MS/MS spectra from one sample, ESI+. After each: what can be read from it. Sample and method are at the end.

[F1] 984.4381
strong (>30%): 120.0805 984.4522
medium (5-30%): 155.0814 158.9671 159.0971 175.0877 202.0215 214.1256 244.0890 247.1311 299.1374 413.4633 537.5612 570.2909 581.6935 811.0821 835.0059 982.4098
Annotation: Small ions: 120.0805 C8H10N+. Commonly read as 120.0805 (phenylalanine immonium), though other structures fit. It comes off at 285 s.

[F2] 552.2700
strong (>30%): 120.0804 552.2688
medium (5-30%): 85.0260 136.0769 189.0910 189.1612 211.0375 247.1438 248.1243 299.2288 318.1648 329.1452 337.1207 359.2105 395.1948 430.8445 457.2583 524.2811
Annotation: Small ions: 136.0769 C8H10NO+. It comes off at 308 s.

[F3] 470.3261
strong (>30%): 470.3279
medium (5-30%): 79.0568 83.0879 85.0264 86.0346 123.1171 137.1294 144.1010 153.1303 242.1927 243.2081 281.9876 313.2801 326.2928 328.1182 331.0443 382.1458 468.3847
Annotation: Tentative composition C29H44NO4+. A better scan would help confirm this. It comes off at 363 s.

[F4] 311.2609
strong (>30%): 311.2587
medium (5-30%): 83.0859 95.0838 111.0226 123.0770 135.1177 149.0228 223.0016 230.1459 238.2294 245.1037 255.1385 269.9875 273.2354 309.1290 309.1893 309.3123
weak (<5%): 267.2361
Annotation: Tentative composition C19H35O3+. A better scan would help confirm this. It comes off at 407 s.

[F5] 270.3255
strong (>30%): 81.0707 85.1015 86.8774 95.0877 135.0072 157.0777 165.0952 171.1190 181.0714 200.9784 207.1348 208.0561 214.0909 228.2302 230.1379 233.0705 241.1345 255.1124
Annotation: Not annotated. It comes off at 426 s.

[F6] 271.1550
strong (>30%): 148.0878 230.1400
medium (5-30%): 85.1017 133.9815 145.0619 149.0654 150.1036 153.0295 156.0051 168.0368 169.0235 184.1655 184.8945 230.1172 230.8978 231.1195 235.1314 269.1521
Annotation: Small ions: 85.1017 C6H13+. It comes off at 549 s.

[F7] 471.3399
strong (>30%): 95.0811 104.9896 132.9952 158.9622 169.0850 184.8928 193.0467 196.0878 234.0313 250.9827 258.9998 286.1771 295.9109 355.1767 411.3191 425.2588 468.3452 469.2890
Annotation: Losses from the precursor: C2H4O2 to 411.3191. It comes off at 558 s.

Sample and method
Species: Homo sapiens
Instrument: impact
Preparation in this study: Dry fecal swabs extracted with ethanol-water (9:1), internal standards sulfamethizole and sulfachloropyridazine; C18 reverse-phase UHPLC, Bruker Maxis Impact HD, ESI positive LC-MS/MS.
Sample metadata: time: day 18; material: feces; method: C18 reverse phase, ESI positive, Maxis Impact HD; extract: ethanol-water (9:1); clinical group: healthy
Data set: Malawi Legume Study
